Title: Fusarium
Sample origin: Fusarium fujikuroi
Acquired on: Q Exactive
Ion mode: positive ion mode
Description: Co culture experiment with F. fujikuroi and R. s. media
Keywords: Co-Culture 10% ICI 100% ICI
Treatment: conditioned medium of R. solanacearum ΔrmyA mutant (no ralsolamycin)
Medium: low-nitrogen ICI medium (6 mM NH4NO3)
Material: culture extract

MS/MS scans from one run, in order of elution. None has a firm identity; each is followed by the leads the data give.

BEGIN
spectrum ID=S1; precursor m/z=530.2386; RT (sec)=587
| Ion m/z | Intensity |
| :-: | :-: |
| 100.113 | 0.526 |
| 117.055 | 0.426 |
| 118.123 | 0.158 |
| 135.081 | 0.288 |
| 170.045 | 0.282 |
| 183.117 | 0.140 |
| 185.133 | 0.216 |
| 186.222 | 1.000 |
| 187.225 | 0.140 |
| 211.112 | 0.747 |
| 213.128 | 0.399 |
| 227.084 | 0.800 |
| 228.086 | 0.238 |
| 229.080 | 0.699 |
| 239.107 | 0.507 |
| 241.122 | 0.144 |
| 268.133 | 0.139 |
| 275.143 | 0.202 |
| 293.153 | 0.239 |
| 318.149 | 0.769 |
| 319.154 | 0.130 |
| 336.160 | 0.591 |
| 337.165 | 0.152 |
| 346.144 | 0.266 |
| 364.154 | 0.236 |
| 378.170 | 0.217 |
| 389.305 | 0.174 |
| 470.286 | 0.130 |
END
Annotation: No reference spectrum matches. No formula scored well. Fragments with one fitting formula: 118.123 C6H16NO+, 117.055 C5H9O3+, 100.113 C6H14N+.

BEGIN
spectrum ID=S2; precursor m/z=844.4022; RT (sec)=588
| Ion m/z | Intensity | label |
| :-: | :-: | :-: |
| 183.081 | 0.033 |  |
| 183.117 | 0.060 | C14H15+ |
| 211.112 | 0.410 | C15H15O+ |
| 212.118 | 0.129 |  |
| 213.126 | 0.032 |  |
| 239.107 | 0.066 | C16H15O2+ |
| 241.122 | 0.028 |  |
| 253.122 | 0.029 |  |
| 268.133 | 0.031 |  |
| 271.133 | 0.084 |  |
| 293.153 | 0.042 |  |
| 296.129 | 0.052 | C18H18NO3+ |
| 308.164 | 0.051 | C20H22NO2+ |
| 318.149 | 0.088 | C21H20NO2+ |
| 319.128 | 0.039 |  |
| 321.149 | 0.030 |  |
| 336.159 | 0.566 | C21H22NO3+ |
| 337.162 | 0.106 |  |
| 346.144 | 0.047 | C22H20NO3+ |
| 354.170 | 1.000 | C21H24NO4+ |
| 355.173 | 0.239 |  |
| 364.154 | 0.253 | C22H22NO4+ |
| 365.144 | 0.073 |  |
| 368.186 | 0.038 |  |
| 382.165 | 0.153 | C22H24NO5+ |
| 383.168 | 0.042 |  |
| 396.180 | 0.169 | C23H26NO5+ |
| 397.184 | 0.037 |  |
END
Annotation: Best ion formula, uncertain: C46H58N3O12+. This ion alone may not settle the call.

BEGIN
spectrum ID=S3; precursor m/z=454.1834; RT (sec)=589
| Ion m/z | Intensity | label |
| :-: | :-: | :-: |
| 55.019 | 0.151 | C3H3O+ |
| 59.050 | 0.176 | C3H7O+ |
| 115.076 | 0.089 | C6H11O2+ |
| 136.039 | 0.099 | C7H6NO2+ |
| 159.117 | 0.107 | C12H15+ |
| 185.133 | 0.232 | C14H17+ |
| 196.061 | 0.301 | C9H10NO4+ |
| 211.113 | 0.128 | C15H15O+ |
| 213.127 | 0.131 | C15H17O+ |
| 237.127 | 0.171 | C17H17O+ |
| 239.109 | 0.180 | C16H15O2+ |
| 263.107 | 0.111 | C18H15O2+ |
| 265.122 | 0.439 | C18H17O2+ |
| 267.136 | 0.129 | C16H20NaO2+ |
| 275.144 | 0.183 | C20H19O+ |
| 290.099 | 0.250 |  |
| 293.117 | 0.135 |  |
| 313.273 | 0.095 |  |
| 318.149 | 0.278 | C21H20NO2+ |
| 319.132 | 0.137 | C19H20NaO3+ |
| 334.143 | 0.141 | C19H21NNaO3+ |
| 335.125 | 0.186 | C19H20NaO4+ |
| 346.144 | 0.144 |  |
| 362.137 | 0.115 | C20H21NNaO4+ loss of C3H8O3 |
| 378.170 | 0.179 |  |
| 396.180 | 0.127 |  |
| 413.195 | 0.145 |  |
| 454.183 | 1.000 | C23H29NNaO7+ precursor |
END
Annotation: Best ion formula, uncertain: C23H29NNaO7+. This ion alone may not settle the call.

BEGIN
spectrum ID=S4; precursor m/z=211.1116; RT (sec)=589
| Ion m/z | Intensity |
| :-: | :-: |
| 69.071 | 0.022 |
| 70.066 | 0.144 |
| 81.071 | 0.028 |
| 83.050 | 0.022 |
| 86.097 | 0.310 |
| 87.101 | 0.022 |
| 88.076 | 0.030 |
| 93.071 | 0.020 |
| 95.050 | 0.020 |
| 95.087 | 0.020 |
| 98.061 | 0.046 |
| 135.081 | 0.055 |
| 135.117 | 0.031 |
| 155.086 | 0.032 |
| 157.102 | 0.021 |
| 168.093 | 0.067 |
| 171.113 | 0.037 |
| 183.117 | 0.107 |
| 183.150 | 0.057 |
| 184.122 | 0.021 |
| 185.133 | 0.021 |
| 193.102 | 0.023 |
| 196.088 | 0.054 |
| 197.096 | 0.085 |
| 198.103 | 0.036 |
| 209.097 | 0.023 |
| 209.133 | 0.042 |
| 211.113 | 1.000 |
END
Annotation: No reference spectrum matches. No formula scored well. Mass differences fit CO to 183.117. Fragments with one fitting formula: 157.102 C12H13+, 155.086 C12H11+, 135.117 C10H15+, 135.081 C9H11O+, 95.050 C6H7O+, 93.071 C7H9+, 88.076 C4H10NO+, 86.097 C5H12N+, 83.050 C5H7O+, 81.071 C6H9+. Commonly read as 86.097 (leucine or isoleucine immonium), though other structures fit.

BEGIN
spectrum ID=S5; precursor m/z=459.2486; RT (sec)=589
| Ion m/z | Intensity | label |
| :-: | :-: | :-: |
| 117.055 | 0.388 | C5H9O3+ |
| 122.027 | 0.207 |  |
| 135.081 | 0.127 | C9H11O+ |
| 164.038 | 0.109 |  |
| 173.096 | 0.153 | C12H13O+ |
| 183.117 | 0.197 | C14H15+ |
| 185.133 | 0.149 | C14H17+ |
| 211.112 | 1.000 | C15H15O+ |
| 212.118 | 0.325 |  |
| 213.127 | 0.243 | C15H17O+ |
| 239.107 | 0.198 | C16H15O2+ |
| 241.123 | 0.179 | C16H17O2+ |
| 249.221 | 0.107 |  |
| 253.123 | 0.096 | C17H17O2+ |
| 268.133 | 0.102 | C17H18NO2+ |
| 277.216 | 0.739 | C18H29O2+ |
| 278.220 | 0.192 |  |
| 293.155 | 0.097 | C20H21O2+ |
| 308.165 | 0.196 | C20H22NO2+ |
| 318.148 | 0.222 | C18H22O5+• |
| 336.159 | 0.862 | C18H24O6+• |
| 337.165 | 0.245 |  |
| 346.145 | 0.108 | C22H20NO3+ |
| 354.170 | 0.847 | C21H24NO4+ |
| 355.173 | 0.242 |  |
| 364.154 | 0.274 |  |
| 365.160 | 0.092 |  |
| 382.165 | 0.122 | C22H24NO5+ loss of C3H11NO |
END
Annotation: Ion C25H35N2O6+, likely [M+NH4]+ of C25H31NO6; structure open.

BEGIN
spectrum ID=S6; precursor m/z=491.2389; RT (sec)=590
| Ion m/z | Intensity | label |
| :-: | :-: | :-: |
| 55.019 | 0.686 | C3H3O+ |
| 93.071 | 0.416 | C7H9+ |
| 117.055 | 0.797 | C5H9O3+ |
| 135.081 | 0.958 | C9H11O+ |
| 173.096 | 0.470 | C12H13O+ |
| 185.133 | 0.352 | C14H17+ |
| 194.045 | 0.615 | C9H8NO4+ |
| 209.117 | 0.672 | C12H17O3+ |
| 211.112 | 0.388 | C15H15O+ |
| 213.128 | 0.827 | C15H17O+ |
| 227.085 | 0.575 |  |
| 237.127 | 0.379 | C17H17O+ |
| 241.122 | 0.847 | C16H17O2+ |
| 255.138 | 0.477 | C17H19O2+ |
| 265.122 | 0.866 |  |
| 283.133 | 0.630 |  |
| 293.117 | 0.768 |  |
| 319.130 | 0.443 | C16H19N2O5+ |
| 325.142 | 0.674 | C15H21N2O6+ |
| 336.159 | 0.470 | C18H24O6+• |
| 342.171 | 0.479 | C20H24NO4+ |
| 346.143 | 0.368 | C19H22O6+• |
| 347.126 | 0.468 | C17H19N2O6+ |
| 364.155 | 0.511 | C22H22NO4+ |
| 379.151 | 0.468 | C18H23N2O7+ |
| 396.181 | 1.000 | C23H26NO5+ loss of C2H9NO3 |
| 413.196 | 0.947 | C24H29O6+ loss of CH6N2O2 |
| 414.197 | 0.379 |  |
END
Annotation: Best ion formula, uncertain: C25H35N2O8+. This ion alone may not settle the call.

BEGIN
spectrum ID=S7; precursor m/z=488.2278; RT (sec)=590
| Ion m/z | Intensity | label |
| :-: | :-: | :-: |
| 57.035 | 0.281 | C3H5O+ |
| 74.097 | 0.377 | C4H12N+ |
| 76.077 | 0.154 | C3H10NO+ |
| 101.060 | 0.123 | C5H9O2+ |
| 103.040 | 1.000 | C4H7O3+ |
| 115.076 | 0.254 | C6H11O2+ |
| 117.055 | 0.387 | C5H9O3+ |
| 124.040 | 0.159 | C6H6NO2+ |
| 135.081 | 0.177 | C9H11O+ |
| 136.040 | 0.182 | C7H6NO2+ |
| 154.050 | 0.883 | C7H8NO3+ |
| 159.117 | 0.623 | C12H15+ |
| 173.097 | 0.110 | C12H13O+ |
| 185.133 | 0.499 | C14H17+ |
| 187.112 | 0.177 | C13H15O+ |
| 194.045 | 0.339 | C9H8NO4+ |
| 196.061 | 0.260 | C9H10NO4+ |
| 211.112 | 0.202 | C15H15O+ |
| 213.128 | 0.423 | C15H17O+ |
| 239.107 | 0.229 | C16H15O2+ |
| 241.124 | 0.184 | C16H17O2+ |
| 245.154 | 0.298 | C16H21O2+ |
| 253.124 | 0.114 | C17H17O2+ |
| 270.097 | 0.212 |  |
| 318.149 | 0.237 |  |
| 334.143 | 0.139 | C18H22O6+• |
| 336.160 | 0.141 | C21H22NO3+ |
| 346.143 | 0.140 | C19H22O6+• |
END
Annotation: Ion C26H34NO8+, likely [M+H]+ of C26H33NO8; structure open.

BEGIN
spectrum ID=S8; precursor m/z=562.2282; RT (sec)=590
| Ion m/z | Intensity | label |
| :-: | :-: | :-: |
| 101.060 | 0.098 | C5H9O2+ |
| 126.056 | 0.082 | C6H8NO2+ |
| 136.040 | 0.083 | C7H6NO2+ |
| 137.024 | 0.151 | C7H5O3+ |
| 152.034 | 0.092 | C7H6NO3+ |
| 154.050 | 0.152 | C7H8NO3+ |
| 159.117 | 0.139 | C12H15+ |
| 170.045 | 0.098 | C7H8NO4+ |
| 179.034 | 0.385 | C9H7O4+ |
| 185.133 | 0.338 | C14H17+ |
| 196.061 | 1.000 | C9H10NO4+ |
| 197.064 | 0.096 |  |
| 211.112 | 0.219 | C15H15O+ |
| 213.128 | 0.242 | C15H17O+ |
| 214.071 | 0.297 | C9H12NO5+ |
| 238.071 | 0.079 | C11H12NO5+ |
| 239.107 | 0.231 | C16H15O2+ |
| 240.111 | 0.072 |  |
| 241.122 | 0.116 | C16H17O2+ |
| 245.154 | 0.092 | C16H21O2+ |
| 256.082 | 0.310 | C11H14NO6+ |
| 271.133 | 0.105 | C17H19O3+ |
| 275.144 | 0.071 | C20H19O+ |
| 318.149 | 0.256 | C21H20NO2+ |
| 336.159 | 0.223 | C21H22NO3+ |
| 346.144 | 0.231 | C19H22O6+• |
| 364.154 | 0.166 | C22H22NO4+ |
| 378.170 | 0.157 | C23H24NO4+ |
END
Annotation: Best ion formula, uncertain: C28H36NO11+.

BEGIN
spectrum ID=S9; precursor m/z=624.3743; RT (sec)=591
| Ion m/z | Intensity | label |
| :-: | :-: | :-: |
| 57.035 | 0.084 | C3H5O+ |
| 73.066 | 0.134 | C4H9O+ |
| 101.060 | 0.089 | C5H9O2+ |
| 114.055 | 0.071 | C5H8NO2+ |
| 115.076 | 0.159 | C6H11O2+ |
| 117.055 | 1.000 | C5H9O3+ |
| 135.081 | 0.385 | C9H11O+ |
| 159.066 | 0.176 | C7H11O4+ |
| 173.096 | 0.418 | C12H13O+ |
| 174.077 | 0.240 | C7H12NO4+ |
| 191.107 | 0.142 | C12H15O2+ |
| 192.087 | 0.143 | C7H14NO5+ |
| 209.117 | 0.266 | C12H17O3+ |
| 209.134 | 0.101 | C16H17+ |
| 213.163 | 0.072 |  |
| 227.143 | 0.149 | C16H19O+ |
| 281.174 | 0.115 |  |
| 307.155 | 0.131 | C17H23O5+ |
| 319.242 | 0.322 | C24H31+ |
| 320.245 | 0.087 |  |
| 335.237 | 0.118 | C24H31O+ |
| 337.253 | 0.668 | C24H33O+ |
| 338.256 | 0.169 |  |
| 394.275 | 0.074 |  |
| 510.321 | 0.332 |  |
| 511.322 | 0.086 |  |
| 528.332 | 0.227 | C31H46NO6+ loss of C2H8O4 |
| 529.337 | 0.095 |  |
END
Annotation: Ion C33H54NO10+, likely [M+H]+ of C33H53NO10; structure open.

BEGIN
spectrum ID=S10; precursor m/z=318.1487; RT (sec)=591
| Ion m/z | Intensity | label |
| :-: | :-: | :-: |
| 60.046 | 1.000 | C2H6NO+ |
| 69.034 | 0.037 |  |
| 69.071 | 0.037 |  |
| 71.087 | 0.059 | C5H11+ |
| 73.066 | 0.067 | C4H9O+ |
| 81.071 | 0.053 | C6H9+ |
| 95.086 | 0.048 | C7H11+ |
| 101.060 | 0.273 | C5H9O2+ |
| 105.071 | 0.410 | C8H9+ |
| 107.086 | 0.039 |  |
| 109.101 | 0.039 |  |
| 111.045 | 0.079 | C6H7O2+ |
| 115.040 | 0.049 |  |
| 115.076 | 0.126 | C6H11O2+ |
| 143.071 | 0.212 |  |
| 173.096 | 0.049 | C12H13O+ |
| 207.066 | 0.115 |  |
| 256.142 | 0.041 |  |
| 270.278 | 0.061 |  |
| 271.206 | 0.056 |  |
| 282.279 | 0.282 |  |
| 283.284 | 0.055 |  |
| 285.171 | 0.056 |  |
| 290.154 | 0.061 | C20H20NO+ loss of CO |
| 300.290 | 0.209 |  |
| 301.294 | 0.047 |  |
| 303.126 | 0.044 |  |
| 318.149 | 0.250 | C21H20NO2+ precursor |
END
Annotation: Best ion formula, uncertain: C21H20NO2+. This ion alone may not settle the call.

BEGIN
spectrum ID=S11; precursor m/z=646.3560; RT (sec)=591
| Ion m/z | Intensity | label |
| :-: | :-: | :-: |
| 73.066 | 0.027 |  |
| 84.082 | 0.156 | C5H10N+ |
| 100.113 | 0.015 |  |
| 101.061 | 0.035 |  |
| 107.050 | 0.078 | C7H7O+ |
| 115.076 | 0.028 |  |
| 117.055 | 0.035 |  |
| 173.096 | 0.015 |  |
| 184.074 | 0.037 |  |
| 185.133 | 0.027 |  |
| 211.112 | 0.042 | C15H15O+ |
| 213.128 | 0.024 |  |
| 227.143 | 0.025 |  |
| 239.107 | 0.031 |  |
| 318.150 | 0.027 |  |
| 334.143 | 0.014 |  |
| 335.239 | 0.040 |  |
| 336.162 | 0.030 |  |
| 337.253 | 0.037 |  |
| 346.145 | 0.016 |  |
| 364.155 | 0.027 |  |
| 412.284 | 0.024 |  |
| 428.282 | 0.024 |  |
| 470.290 | 0.025 |  |
| 586.335 | 1.000 | C31H49NNaO8+ loss of C2H4O2 |
| 587.339 | 0.379 |  |
| 588.339 | 0.046 |  |
| 646.357 | 0.712 | C33H53NNaO10+ precursor |
END
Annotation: Ion C33H53NNaO10+, likely [M+Na]+ of C33H53NO10; structure open.

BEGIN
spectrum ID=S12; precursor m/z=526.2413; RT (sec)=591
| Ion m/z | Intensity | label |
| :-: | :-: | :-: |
| 95.086 | 0.053 | C7H11+ |
| 105.071 | 0.054 | C8H9+ |
| 114.067 | 0.065 |  |
| 115.076 | 0.089 | C6H11O2+ |
| 117.055 | 0.132 | C5H9O3+ |
| 135.081 | 0.237 | C9H11O+ |
| 173.096 | 0.100 | C12H13O+ |
| 213.128 | 0.065 | C15H17O+ |
| 220.059 | 0.061 | C9H11NNaO4+ |
| 227.083 | 0.709 |  |
| 227.144 | 0.057 | C16H19O+ |
| 265.181 | 0.069 | C16H25O3+ |
| 267.136 | 0.317 | C16H20NaO2+ |
| 268.140 | 0.053 |  |
| 318.150 | 0.068 |  |
| 319.243 | 0.109 | C24H31+ |
| 337.253 | 0.294 |  |
| 338.258 | 0.079 |  |
| 385.273 | 0.084 |  |
| 408.177 | 0.141 | C19H29NaO8+• |
| 412.285 | 0.461 |  |
| 413.288 | 0.172 |  |
| 436.173 | 0.354 | C23H27NNaO6+ loss of C4H10O2 |
| 437.177 | 0.120 |  |
| 438.188 | 0.058 |  |
| 498.247 | 0.493 | C26H37NNaO7+ loss of CO |
| 499.250 | 0.146 |  |
| 526.241 | 1.000 | C27H37NNaO8+ precursor |
END
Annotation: Ion C27H37NNaO8+, likely [M+Na]+ of C27H37NO8; structure open. This ion alone may not settle the call.

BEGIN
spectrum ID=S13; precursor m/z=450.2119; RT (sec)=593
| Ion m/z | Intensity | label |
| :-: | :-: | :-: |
| 76.040 | 0.228 |  |
| 133.102 | 0.317 | C10H13+ |
| 157.101 | 0.128 | C12H13+ |
| 159.117 | 0.421 | C12H15+ |
| 185.097 | 0.151 | C13H13O+ |
| 185.133 | 0.107 | C14H17+ |
| 187.112 | 1.000 | C13H15O+ |
| 188.116 | 0.153 |  |
| 197.045 | 0.321 | C9H9O5+ |
| 213.128 | 0.150 | C15H17O+ |
| 239.106 | 0.131 | C16H15O2+ |
| 241.122 | 0.099 | C16H17O2+ |
| 265.122 | 0.125 |  |
| 337.144 | 0.105 | C21H21O4+ |
| 337.253 | 0.465 |  |
| 338.256 | 0.244 |  |
| 339.159 | 0.120 | C21H23O4+ |
| 339.267 | 0.136 |  |
| 355.153 | 0.140 |  |
| 355.263 | 0.264 |  |
| 356.267 | 0.154 |  |
| 365.139 | 0.129 | C22H21O5+ loss of CH11NO3 |
| 383.149 | 0.288 | C22H23O6+ loss of CH9NO2 |
| 401.160 | 0.140 | C22H25O7+ loss of CH7NO |
| 412.285 | 0.267 |  |
| 413.288 | 0.186 |  |
| 414.299 | 0.150 |  |
| 430.295 | 0.124 |  |
END
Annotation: Best ion formula, uncertain: C23H32NO8+.

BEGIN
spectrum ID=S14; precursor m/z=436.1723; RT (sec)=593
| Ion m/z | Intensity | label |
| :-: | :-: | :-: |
| 101.061 | 0.017 | C5H9O2+ |
| 115.076 | 0.014 | C6H11O2+ |
| 117.055 | 0.007 | C5H9O3+ |
| 135.081 | 0.046 | C9H11O+ |
| 136.001 | 0.007 | C4H3NNaO3+ |
| 164.032 | 0.031 | C6H7NNaO3+ |
| 187.112 | 0.014 | C13H15O+ |
| 188.117 | 0.013 |  |
| 192.027 | 0.008 | C7H7NNaO4+ |
| 245.066 | 0.018 | C11H12NNaO4+• |
| 263.106 | 0.020 |  |
| 265.121 | 0.008 | C16H18NaO2+ |
| 267.135 | 0.120 | C16H20NaO2+ |
| 268.138 | 0.025 |  |
| 300.139 | 0.035 | C21H18NO+ |
| 301.145 | 0.007 | C18H21O4+ |
| 318.149 | 0.053 | C21H20NO2+ |
| 328.135 | 0.017 | C22H18NO2+ |
| 334.117 | 0.015 |  |
| 336.122 | 0.013 | C18H19NNaO4+ |
| 346.144 | 0.023 |  |
| 377.159 | 0.015 |  |
| 378.169 | 0.019 | C21H25NNaO4+ loss of C2H2O2 |
| 393.168 | 0.034 | C22H26NaO5+ loss of HNCO |
| 408.179 | 0.008 | C22H27NNaO5+ loss of CO |
| 418.161 | 0.024 |  |
| 421.148 | 0.041 |  |
| 436.173 | 1.000 | C23H27NNaO6+ precursor |
END
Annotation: Ion C23H27NNaO6+, likely [M+Na]+ of C23H27NO6; structure open.

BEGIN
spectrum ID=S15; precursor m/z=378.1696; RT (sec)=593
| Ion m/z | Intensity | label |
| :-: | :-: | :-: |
| 88.077 | 0.074 | C4H10NO+ |
| 101.060 | 0.127 | C5H9O2+ |
| 105.070 | 0.155 | C8H9+ |
| 106.087 | 0.085 | C4H12NO2+ |
| 115.076 | 0.263 | C6H11O2+ |
| 143.071 | 0.059 | C7H11O3+ |
| 143.107 | 0.073 | C8H15O2+ |
| 159.117 | 0.068 | C12H15+ |
| 173.133 | 0.213 | C13H17+ |
| 263.106 | 0.189 |  |
| 265.122 | 0.062 |  |
| 275.145 | 0.100 | C20H19O+ |
| 290.155 | 0.156 | C20H20NO+ loss of C3H4O3 |
| 300.139 | 0.298 | C21H18NO+ loss of C2H6O3 |
| 301.148 | 0.086 |  |
| 302.154 | 0.063 | C21H20NO+ loss of C2H4O3 |
| 303.126 | 0.089 |  |
| 304.136 | 0.063 |  |
| 318.149 | 1.000 | C21H20NO2+ loss of C2H4O2 |
| 319.156 | 0.305 | C21H21NO2+• |
| 320.165 | 0.128 | C21H22NO2+ loss of C2H2O2 |
| 328.134 | 0.266 | C22H18NO2+ loss of CH6O2 |
| 329.136 | 0.060 |  |
| 331.120 | 0.091 |  |
| 346.144 | 0.288 | C22H20NO3+ loss of CH4O |
| 347.150 | 0.081 |  |
| 376.260 | 0.120 |  |
| 378.170 | 0.305 | C23H24NO4+ precursor |
END
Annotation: Best ion formula, uncertain: C23H24NO4+.

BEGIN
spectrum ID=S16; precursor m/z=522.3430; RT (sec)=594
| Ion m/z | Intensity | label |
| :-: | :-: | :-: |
| 73.066 | 0.239 | C4H9O+ |
| 90.056 | 0.738 | C3H8NO2+ |
| 90.092 | 0.241 | C4H12NO+ |
| 101.061 | 0.142 | C5H9O2+ |
| 117.055 | 0.302 | C5H9O3+ |
| 119.050 | 0.137 | C8H7O+ |
| 135.081 | 0.931 | C9H11O+ |
| 161.096 | 0.272 | C11H13O+ |
| 172.097 | 0.211 | C8H14NO3+ |
| 173.096 | 0.369 | C12H13O+ |
| 175.112 | 0.229 | C12H15O+ |
| 185.133 | 0.136 | C14H17+ |
| 191.107 | 0.141 | C12H15O2+ |
| 209.134 | 0.294 | C16H17+ |
| 213.128 | 0.163 | C15H17O+ |
| 213.164 | 0.163 | C16H21+ |
| 227.084 | 0.133 |  |
| 227.143 | 0.354 | C16H19O+ |
| 227.179 | 0.122 |  |
| 319.243 | 0.472 |  |
| 335.237 | 0.265 |  |
| 337.253 | 1.000 |  |
| 338.256 | 0.291 |  |
| 353.248 | 0.177 |  |
| 426.300 | 0.816 |  |
| 427.304 | 0.268 |  |
| 469.295 | 0.137 | C29H41O5+ loss of 2 H2O + NH3 |
| 487.305 | 0.358 | C29H43O6+ loss of H2O + NH3 |
END
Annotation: Ion C29H48NO7+, likely [M+H]+ of C29H47NO7; structure open. Likely class: Steroids and steroid derivatives.

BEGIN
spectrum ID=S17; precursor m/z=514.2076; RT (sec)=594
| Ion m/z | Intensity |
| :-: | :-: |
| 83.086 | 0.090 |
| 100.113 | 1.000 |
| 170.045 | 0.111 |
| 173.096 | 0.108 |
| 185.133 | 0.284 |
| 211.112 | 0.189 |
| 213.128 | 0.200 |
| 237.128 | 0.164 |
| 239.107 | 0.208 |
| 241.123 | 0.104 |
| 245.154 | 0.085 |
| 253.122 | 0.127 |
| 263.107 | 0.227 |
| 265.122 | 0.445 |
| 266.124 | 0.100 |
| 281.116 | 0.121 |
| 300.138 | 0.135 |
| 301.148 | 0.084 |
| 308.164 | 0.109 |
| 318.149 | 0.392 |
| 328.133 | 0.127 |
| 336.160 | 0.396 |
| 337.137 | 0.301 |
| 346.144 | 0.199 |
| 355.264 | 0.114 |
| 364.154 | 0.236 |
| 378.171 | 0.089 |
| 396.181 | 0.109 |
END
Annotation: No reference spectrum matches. Formula candidates: C27H32NO9+, score 0.83. Under C27H32NO9+: fragment formulas: 396.181 C23H26NO5+, 378.171 C23H24NO4+, 364.154 C22H22NO4+, 346.144 C22H20NO3+, 336.160 C21H22NO3+, 318.149 C21H20NO2+, 308.164 C20H22NO2+, 265.122 C18H17O2+, 263.107 C18H15O2+, 245.154 C16H21O2+, 241.123 C16H17O2+, 239.107 C16H15O2+, 237.128 C17H17O+, 213.128 C15H17O+, 211.112 C15H15O+, 185.133 C14H17+, 173.096 C12H13O+, 170.045 C7H8NO4+, 100.113 C6H14N+, 83.086 C6H11+.

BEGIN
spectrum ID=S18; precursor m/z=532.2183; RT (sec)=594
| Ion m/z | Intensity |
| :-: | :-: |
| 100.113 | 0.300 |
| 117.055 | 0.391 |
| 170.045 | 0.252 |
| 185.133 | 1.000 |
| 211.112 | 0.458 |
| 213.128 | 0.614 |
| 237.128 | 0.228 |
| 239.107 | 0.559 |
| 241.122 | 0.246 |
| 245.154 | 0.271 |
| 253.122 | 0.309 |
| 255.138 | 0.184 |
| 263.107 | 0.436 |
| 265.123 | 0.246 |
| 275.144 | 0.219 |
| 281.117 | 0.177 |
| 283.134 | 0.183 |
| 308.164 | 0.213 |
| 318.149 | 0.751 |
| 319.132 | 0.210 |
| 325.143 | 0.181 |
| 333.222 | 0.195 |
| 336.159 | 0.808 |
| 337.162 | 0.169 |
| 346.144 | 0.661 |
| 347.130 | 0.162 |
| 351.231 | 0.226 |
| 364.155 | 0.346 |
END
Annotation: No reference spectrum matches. Formula candidates: C27H34NO10+, score 0.73. Under C27H34NO10+: main product ions: 364.155 C22H22NO4+, 336.159 C21H22NO3+, 333.222 C24H29O+, 318.149 C21H20NO2+, 308.164 C20H22NO2+, 283.134 C18H19O3+, 281.117 C18H17O3+, 275.144 C20H19O+, 265.123 C18H17O2+, 263.107 C18H15O2+, 255.138 C17H19O2+, 253.122 C17H17O2+, 245.154 C16H21O2+, 239.107 C16H15O2+, 237.128 C17H17O+, 213.128 C15H17O+, 211.112 C15H15O+, 185.133 C14H17+, 170.045 C7H8NO4+, 117.055 C5H9O3+.

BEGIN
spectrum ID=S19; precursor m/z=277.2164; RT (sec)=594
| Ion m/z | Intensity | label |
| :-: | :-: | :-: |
| 67.055 | 0.368 | C5H7+ |
| 69.071 | 0.174 | C5H9+ |
| 81.071 | 0.592 | C6H9+ |
| 83.086 | 0.188 | C6H11+ |
| 93.071 | 0.385 | C7H9+ |
| 95.086 | 0.532 | C7H11+ |
| 105.070 | 0.502 | C8H9+ |
| 107.086 | 0.305 | C8H11+ |
| 109.102 | 0.268 | C8H13+ |
| 111.081 | 0.386 | C7H11O+ |
| 121.102 | 0.251 | C9H13+ |
| 129.055 | 0.346 |  |
| 133.102 | 0.253 | C10H13+ |
| 135.117 | 0.292 | C10H15+ |
| 147.117 | 0.248 | C11H15+ |
| 149.023 | 0.242 |  |
| 149.133 | 0.196 | C11H17+ |
| 171.117 | 0.428 |  |
| 175.112 | 0.409 | C12H15O+ |
| 199.112 | 0.633 |  |
| 203.107 | 1.000 |  |
| 217.122 | 0.462 |  |
| 219.174 | 0.393 | C15H23O+ loss of C3H6O |
| 235.169 | 0.271 |  |
| 245.117 | 0.200 |  |
| 261.039 | 0.279 |  |
| 261.184 | 0.167 |  |
| 277.216 | 0.756 | C18H29O2+ precursor |
END
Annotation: Ion formula C18H29O2+; adduct and structure open.
